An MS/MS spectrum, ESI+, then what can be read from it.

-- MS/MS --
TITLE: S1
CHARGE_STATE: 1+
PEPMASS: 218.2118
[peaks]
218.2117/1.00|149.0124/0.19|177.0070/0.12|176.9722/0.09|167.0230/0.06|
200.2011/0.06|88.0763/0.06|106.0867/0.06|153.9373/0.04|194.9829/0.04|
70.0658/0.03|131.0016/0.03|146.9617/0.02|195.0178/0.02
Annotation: Composition C12H28NO2+; not identified further. RT 2.6 min.

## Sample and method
Instrument: Q Exactive
Study design: Mouse fecal samples from ApoE knockout mice were analysed by LC-MS/MS to validate novel bile acid conjugates annotated by the COSMIC workflow. Runs include synthetic bile acid standards, fecal samples and samples spiked with standards.
Run type: blank
Data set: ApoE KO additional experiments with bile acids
